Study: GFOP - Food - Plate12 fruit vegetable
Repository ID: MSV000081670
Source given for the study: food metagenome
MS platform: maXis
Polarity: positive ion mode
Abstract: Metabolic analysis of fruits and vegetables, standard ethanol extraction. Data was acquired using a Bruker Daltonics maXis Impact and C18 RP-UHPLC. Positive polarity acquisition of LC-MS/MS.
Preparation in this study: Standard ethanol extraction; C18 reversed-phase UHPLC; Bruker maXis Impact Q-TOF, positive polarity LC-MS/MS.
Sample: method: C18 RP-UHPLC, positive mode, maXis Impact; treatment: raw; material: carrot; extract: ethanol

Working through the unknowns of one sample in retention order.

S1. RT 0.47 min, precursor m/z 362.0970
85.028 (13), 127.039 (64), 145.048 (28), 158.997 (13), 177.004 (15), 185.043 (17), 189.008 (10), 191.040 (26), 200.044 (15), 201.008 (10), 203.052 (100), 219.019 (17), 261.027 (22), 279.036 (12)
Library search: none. No confident formula. Mass differences fit C6H10O5 to 200.044. Low-mass fragments fit 127.039 C6H7O3+, 85.028 C4H5O2+.

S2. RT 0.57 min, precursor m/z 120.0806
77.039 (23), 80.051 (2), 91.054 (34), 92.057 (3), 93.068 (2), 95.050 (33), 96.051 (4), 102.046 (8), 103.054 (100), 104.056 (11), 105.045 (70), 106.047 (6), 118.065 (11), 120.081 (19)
Ion formula C8H10N+; adduct and structure open. May be an in-source fragment.

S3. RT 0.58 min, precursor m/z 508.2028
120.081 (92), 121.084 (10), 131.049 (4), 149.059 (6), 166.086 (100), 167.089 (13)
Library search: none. No confident formula. Low-mass fragments fit 120.081 C8H10N+. Commonly read as 120.081 (phenylalanine immonium), though other structures fit.

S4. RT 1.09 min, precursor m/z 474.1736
132.045 (5, C8H6NO+), 242.092 (2), 259.119 (7), 284.114 (9, C14H14N5O2+ (C6H10N2O5 lost)), 302.128 (8), 327.120 (32, C15H15N6O3+ (piece *C(=O)c1ccc(NCC2CNc3[nH]c(N)nc(=O)c3N2C=O)cc1)), 328.123 (6), 345.068 (2), 345.131 (100), 346.133 (21), 347.134 (4)
Likely Folinic acid, Nc1nc(=O)c2c([nH]1)NCC(CNc1ccc(C(=O)NC(CCC(=O)O)C(=O)O)cc1)N2C=O (C20H23N7O7, [M+H]+). Confidence 0.75.
Chance of each structure for C20H23N7O7 [M+H]+: Folinic acid, Nc1nc(=O)c2c([nH]1)NCC(CNc1ccc(C(=O)NC(CCC(=O)O)C(=O)O)cc1)N2C=O (0.75); CN1C(=O)c2nc(N)nc(=O)n2CC1CNc1ccc(C(=O)NC(CCC(=O)O)C(=O)O)cc1 (0.05); 10-Formyltetrahydrofolate, Nc1nc2c(c(=O)[nH]1)NC(CN(C=O)c1ccc(C(=O)NC(CCC(=O)O)C(=O)O)cc1)CN2 (0.03); other (0.17)

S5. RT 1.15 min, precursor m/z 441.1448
108.045 (28, C6H6NO+), 122.067 (9), 124.086 (32, C6H10N3+ (piece *Nc1nc(C)cc(C)n1)), 134.057 (8), 156.010 (19, C6H6NO2S+), 186.032 (23, C6H8N3O2S+ (piece *S(=O)(=O)Nc1nc(C)cc(C)n1)), 204.043 (79), 205.030 (7, C11H9O2S+), 236.088 (9), 238.110 (9, C9H20NO4S+), 254.101 (39, C12H16NO5+ (piece *c1ccc(NC2OC(CO)C(O)C(O)C2O)cc1)), 279.090 (9, C12H15N4O2S+ (piece *Nc1ccc(S(=O)(=O)Nc2nc(C)cc(C)n2)cc1)), 318.062 (11), 441.144 (100, C18H25N4O7S+ precursor)
Likely Cc1cc(C)nc(NS(=O)(=O)c2ccc(NC3OC(CO)C(O)C(O)C3O)cc2)n1 (C18H24N4O7S, [M+H]+). Likely class: Benzene and substituted derivatives. Confidence 0.71.
Chance of each structure for C18H24N4O7S [M+H]+: Cc1cc(C)nc(NS(=O)(=O)c2ccc(NC3OC(CO)C(O)C(O)C3O)cc2)n1 (0.71); other (0.29)

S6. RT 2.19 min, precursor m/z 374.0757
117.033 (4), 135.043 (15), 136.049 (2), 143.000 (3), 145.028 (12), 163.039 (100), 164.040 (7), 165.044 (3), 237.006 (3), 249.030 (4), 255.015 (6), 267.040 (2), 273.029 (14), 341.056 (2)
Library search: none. No confident formula.

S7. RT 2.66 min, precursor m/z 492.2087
87.044 (4, C4H7O2+), 97.029 (7, C5H5O2+), 103.054 (6, C8H7+), 115.040 (8), 131.049 (100, C9H7O+), 132.052 (8), 133.050 (8, C5H9O4+), 158.997 (4), 163.074 (28, C10H11O2+), 164.079 (8), 219.013 (5, C7H7O8+), 266.075 (6), 317.082 (6), 351.063 (7)
[M+NH4]+ of C21H30O12; a weak lead is COc1cc(C=CCO)ccc1OC1OC(COC2OCC(O)(CO)C2O)C(O)C(O)C1O or something close to it. Confidence 0.52.
Chance of each structure for C21H30O12 [M+NH4]+: COc1cc(C=CCO)ccc1OC1OC(CO)C(O)C(OC2OCC(O)(CO)C2O)C1O (0.06); COc1cc(C=CCOC2OC(COC3OCC(O)(CO)C3O)C(O)C(O)C2O)ccc1O (0.04); COc1cc(C=CCO)ccc1OC1OC(COC2OCC(O)(CO)C2O)C(O)C(O)C1O (0.04); other (0.86)

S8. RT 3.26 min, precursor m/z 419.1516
86.097 (6), 129.103 (4), 130.047 (4), 148.047 (4), 149.076 (5), 171.099 (17, C7H16NaO3+), 199.093 (8, C8H16NaO4+), 213.111 (5, C11H17O4+), 255.038 (4), 333.149 (37, C13H26NaO8+ (C3H2O3 lost)), 334.153 (4), 375.162 (100, C15H28NaO9+ (CO2 lost)), 376.165 (13), 419.153 (56, C16H28NaO11+ precursor)
C16H28NaO11+; most likely C16H28O11 as [M+Na]+. No structure assigned. Confidence 0.83.

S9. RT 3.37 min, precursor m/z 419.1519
84.081 (2), 86.097 (3), 129.099 (4), 136.075 (3), 171.099 (10, C7H16NaO3+), 199.092 (7), 315.141 (6, C13H24NaO7+ (C3H4O4 lost)), 333.151 (29, C13H26NaO8+ (C3H2O3 lost)), 334.155 (4), 375.163 (100, C15H28NaO9+ (CO2 lost)), 376.165 (16), 419.152 (37, C16H28NaO11+ precursor)
C16H28NaO11+; most likely C16H28O11 as [M+Na]+. No structure assigned. Confidence 0.83.

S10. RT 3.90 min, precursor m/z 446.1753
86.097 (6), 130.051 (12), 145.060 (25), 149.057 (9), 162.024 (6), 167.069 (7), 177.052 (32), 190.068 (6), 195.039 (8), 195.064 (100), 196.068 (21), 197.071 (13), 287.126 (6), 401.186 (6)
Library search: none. No confident formula. Low-mass fragments fit 145.060 C5H9N2O3+, 86.097 C5H12N+.

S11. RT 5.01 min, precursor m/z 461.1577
121.028 (86, C7H5O2+), 231.079 (16, C17H11O+), 248.083 (17, C17H12O2+•), 260.082 (9), 263.106 (32, C18H15O2+ (C9H10O5 lost)), 276.076 (12, C18H12O3+•), 277.083 (14), 291.100 (100, C19H15O3+ (C8H10O4 lost)), 292.104 (34), 293.081 (16, C18H13O4+ (C9H12O3 lost)), 305.119 (9), 308.099 (17), 323.126 (57, C20H19O4+ (C7H6O3 lost)), 324.127 (17)
C27H25O7+; most likely C27H24O7 as [M+H]+. No structure assigned. Confidence 0.81.

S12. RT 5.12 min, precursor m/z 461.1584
121.028 (100, C7H5O2+), 122.030 (10), 231.080 (6, C17H11O+), 248.082 (6), 263.105 (11, C18H15O2+ (C9H10O5 lost)), 264.108 (3), 276.077 (7), 277.086 (8, C18H13O3+ (C9H12O4 lost)), 291.100 (52, C19H15O3+ (C8H10O4 lost)), 292.105 (12), 293.080 (10, C18H13O4+ (C9H12O3 lost)), 308.104 (6), 323.126 (35, C20H19O4+ (C7H6O3 lost)), 324.129 (8)
C27H25O7+; most likely C27H24O7 as [M+H]+. No structure assigned. Confidence 0.82.

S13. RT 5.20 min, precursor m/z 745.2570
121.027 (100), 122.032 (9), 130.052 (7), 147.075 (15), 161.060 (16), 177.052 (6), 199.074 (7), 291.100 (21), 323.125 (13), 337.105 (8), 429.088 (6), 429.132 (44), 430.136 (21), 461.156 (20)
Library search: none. Ranked ion formulas (unconfirmed): C37H42N2NaO13+ 0.08. Low-mass fragments fit 147.075 C5H11N2O3+.

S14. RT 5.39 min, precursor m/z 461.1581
121.028 (34, C7H5O2+), 137.059 (55, C8H9O2+), 161.058 (26), 199.074 (14, C13H11O2+), 231.080 (29, C17H11O+), 248.081 (13, C17H12O2+•), 259.074 (26, C18H11O2+), 260.082 (19, C18H12O2+•), 263.105 (21, C18H15O2+ (C9H10O5 lost)), 276.076 (19, C18H12O3+•), 277.082 (12), 291.100 (100, C19H15O3+ (C8H10O4 lost)), 292.105 (37), 323.126 (24, C20H19O4+ (C7H6O3 lost))
C27H25O7+; most likely C27H24O7 as [M+H]+. No structure assigned. Confidence 0.76.

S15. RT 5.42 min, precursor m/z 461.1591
121.028 (72, C7H5O2+), 137.059 (48, C8H9O2+), 161.060 (18, C10H9O2+), 199.073 (17), 231.080 (20, C17H11O+), 232.086 (11), 248.081 (14), 259.074 (22, C18H11O2+), 260.080 (21), 263.106 (28, C18H15O2+ (C9H10O5 lost)), 276.077 (16, C18H12O3+•), 291.100 (100, C19H15O3+ (C8H10O4 lost)), 292.105 (30), 323.125 (34, C20H19O4+ (C7H6O3 lost))
C27H25O7+; most likely C27H24O7 as [M+H]+. No structure assigned. Confidence 0.80.

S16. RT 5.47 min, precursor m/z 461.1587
121.028 (30, C7H5O2+), 137.059 (89, C8H9O2+), 161.059 (30, C10H9O2+), 199.075 (24, C13H11O2+), 231.079 (29, C17H11O+), 232.085 (11), 248.082 (14, C17H12O2+•), 259.073 (33, C18H11O2+), 260.081 (28, C18H12O2+•), 263.105 (31, C18H15O2+ (C9H10O5 lost)), 276.078 (17, C18H12O3+•), 291.101 (100, C19H15O3+ (C8H10O4 lost)), 292.105 (34), 323.126 (26, C20H19O4+ (C7H6O3 lost))
C27H25O7+; most likely C27H24O7 as [M+H]+. No structure assigned. Confidence 0.76.

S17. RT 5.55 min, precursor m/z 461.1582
121.028 (100, C7H5O2+), 122.031 (8), 231.079 (7, C17H11O+), 248.082 (8), 260.080 (4), 263.106 (16, C18H15O2+ (C9H10O5 lost)), 276.076 (8), 277.083 (7), 291.100 (60, C19H15O3+ (C8H10O4 lost)), 292.105 (16), 293.080 (9, C18H13O4+ (C9H12O3 lost)), 308.103 (8), 323.126 (42, C20H19O4+ (C7H6O3 lost)), 324.130 (11)
C27H25O7+; most likely C27H24O7 as [M+H]+. No structure assigned. Confidence 0.82.

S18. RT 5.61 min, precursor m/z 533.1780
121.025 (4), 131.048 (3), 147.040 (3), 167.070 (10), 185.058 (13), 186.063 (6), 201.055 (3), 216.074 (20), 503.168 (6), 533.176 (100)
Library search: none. No confident formula. Mass differences fit CH2O to 503.168. Low-mass fragments fit 167.070 C9H11O3+.

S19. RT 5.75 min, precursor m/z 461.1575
121.028 (100, C7H5O2+), 122.032 (13), 231.079 (9, C17H11O+), 261.088 (12), 263.104 (22), 276.077 (15, C18H12O3+•), 289.085 (11, C19H13O3+ (C8H12O4 lost)), 291.100 (89, C19H15O3+ (C8H10O4 lost)), 292.105 (24), 293.081 (9, C18H13O4+ (C9H12O3 lost)), 308.102 (10), 321.114 (10), 323.127 (73, C20H19O4+ (C7H6O3 lost)), 324.131 (20)
C27H25O7+; most likely C27H24O7 as [M+H]+. No structure assigned. Confidence 0.81.

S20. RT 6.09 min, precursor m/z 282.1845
130.064 (16, C9H8N+ (C10H16O lost)), 168.081 (66, C12H10N+ (C7H14O lost)), 169.087 (19), 170.096 (16, C12H12N+ (C7H12O lost)), 182.096 (100, C13H12N+ (C6H12O lost)), 183.101 (27), 196.075 (25, C13H10NO+ (C6H14 lost)), 196.112 (51, C14H14N+ (C5H10O lost)), 197.081 (20), 198.090 (16, C13H12NO+ (C6H12 lost)), 210.090 (16), 226.157 (22, C16H20N+ (C3H4O lost)), 254.187 (17), 282.183 (65, C19H24NO+ precursor)
C19H24NO+; most likely C19H23NO as [M+H]+. No structure assigned. Confidence 0.84.

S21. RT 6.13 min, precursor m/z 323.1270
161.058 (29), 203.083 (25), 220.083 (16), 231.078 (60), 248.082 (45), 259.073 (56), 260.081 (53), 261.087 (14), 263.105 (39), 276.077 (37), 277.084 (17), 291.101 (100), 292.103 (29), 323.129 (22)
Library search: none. No confident formula. Mass differences fit CH4O to 291.101, C2H6O to 277.084, C2H4O2 to 263.105.

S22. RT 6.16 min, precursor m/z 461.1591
121.027 (17, C7H5O2+), 137.059 (73, C8H9O2+), 161.059 (27, C10H9O2+), 199.074 (23, C13H11O2+), 231.080 (28, C17H11O+), 232.085 (12), 248.083 (10), 259.075 (39, C18H11O2+), 260.080 (34), 263.105 (23, C18H15O2+ (C9H10O5 lost)), 276.077 (22, C18H12O3+•), 291.101 (100, C19H15O3+ (C8H10O4 lost)), 292.104 (31), 323.125 (21)
C27H25O7+; most likely C27H24O7 as [M+H]+. No structure assigned. Confidence 0.76.

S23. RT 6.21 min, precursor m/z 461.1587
121.028 (13, C7H5O2+), 137.059 (82, C8H9O2+), 161.059 (32, C10H9O2+), 199.075 (27, C13H11O2+), 203.084 (12, C16H11+), 231.080 (32, C17H11O+), 248.082 (15, C17H12O2+•), 259.074 (32, C18H11O2+), 260.081 (29, C18H12O2+•), 263.105 (29, C18H15O2+ (C9H10O5 lost)), 276.077 (22, C18H12O3+•), 291.100 (100, C19H15O3+ (C8H10O4 lost)), 292.105 (34), 323.127 (19, C20H19O4+ (C7H6O3 lost))
C27H25O7+; most likely C27H24O7 as [M+H]+. No structure assigned. Confidence 0.76.

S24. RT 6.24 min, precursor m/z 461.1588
121.028 (24, C7H5O2+), 137.059 (82, C8H9O2+), 161.058 (35, C10H9O2+), 199.075 (22, C13H11O2+), 231.079 (33, C17H11O+), 248.082 (15, C17H12O2+•), 259.074 (34, C18H11O2+), 260.081 (30), 263.105 (32, C18H15O2+ (C9H10O5 lost)), 276.077 (21, C18H12O3+•), 277.084 (13, C18H13O3+ (C9H12O4 lost)), 291.100 (100, C19H15O3+ (C8H10O4 lost)), 292.105 (33), 323.127 (19, C20H19O4+ (C7H6O3 lost))
C27H25O7+; most likely C27H24O7 as [M+H]+. No structure assigned. Confidence 0.76.

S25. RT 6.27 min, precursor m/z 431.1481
107.049 (51, C7H7O+), 121.028 (29, C7H5O2+), 131.048 (29, C9H7O+), 137.059 (12, C8H9O2+), 199.074 (15), 205.100 (12, C16H13+), 215.085 (16, C17H11+), 233.095 (59, C17H13O+ (C9H10O5 lost)), 234.099 (17), 243.081 (12), 261.090 (100, C18H13O2+ (C8H10O4 lost)), 262.094 (37), 278.093 (17, C18H14O3+•), 293.115 (40, C19H17O3+ (C7H6O3 lost))
C26H23O6+; most likely C26H22O6 as [M+H]+. No structure assigned. Confidence 0.76.

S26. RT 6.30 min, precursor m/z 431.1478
107.048 (36, C7H7O+), 107.085 (25, C8H11+), 119.085 (100, C9H11+), 121.028 (16, C7H5O2+), 131.049 (29, C9H7O+), 135.079 (78, C9H11O+), 187.073 (14), 199.075 (10, C13H11O2+), 215.085 (16, C17H11+), 233.095 (53, C17H13O+ (C9H10O5 lost)), 234.098 (14), 261.090 (80, C18H13O2+ (C8H10O4 lost)), 262.094 (28), 293.115 (33, C19H17O3+ (C7H6O3 lost))
C26H23O6+; most likely C26H22O6 as [M+H]+. No structure assigned. Confidence 0.76.

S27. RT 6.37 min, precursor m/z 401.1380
107.049 (100, C7H7O+), 121.026 (23), 131.048 (61, C9H7O+), 132.054 (19), 145.064 (10, C10H9O+), 169.065 (36, C12H9O+), 207.077 (9), 217.101 (11, C17H13+ (C8H8O5 lost)), 220.089 (18), 235.110 (30, C17H15O+ (C8H6O4 lost)), 245.093 (25), 248.082 (25, C17H12O2+•), 263.106 (51, C18H15O2+ (C7H6O3 lost)), 264.106 (9)
Ion formula probably C25H21O5+. Confidence 0.69.

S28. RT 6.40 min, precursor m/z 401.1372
107.048 (100, C7H7O+), 121.027 (23), 131.048 (63, C9H7O+), 132.055 (19), 145.064 (10, C10H9O+), 169.064 (36, C12H9O+), 202.079 (12), 217.101 (12, C17H13+ (C8H8O5 lost)), 220.087 (25, C16H12O+•), 235.111 (37, C17H15O+ (C8H6O4 lost)), 245.094 (23, C18H13O+ (C7H8O4 lost)), 247.076 (12), 248.082 (29, C17H12O2+•), 263.105 (46, C18H15O2+ (C7H6O3 lost))
Ion formula probably C25H21O5+. Confidence 0.69.

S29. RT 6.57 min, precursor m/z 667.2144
121.027 (9, C7H5O2+), 147.043 (28, C9H7O2+), 147.081 (4), 157.064 (6, C11H9O+), 161.059 (22, C10H9O2+), 175.073 (9), 179.070 (47, C10H11O3+), 180.072 (6), 189.090 (7, C12H13O2+), 207.101 (100, C12H15O3+), 208.104 (12), 291.101 (7, C19H15O3+), 622.028 (13), 667.213 (7, C36H36NaO11+ precursor)
C36H36NaO11+; most likely C36H36O11 as [M+Na]+. No structure assigned. Confidence 0.81.
Chance of each structure for C36H36O11 [M+Na]+: Quiquesetinerviusin c, CCOC(c1ccc(O)c(OC)c1)C(COC(=O)c1ccc(O)cc1)Oc1ccc(C=CCOC(=O)c2ccc(O)cc2)cc1OC (0.45); other (0.55)
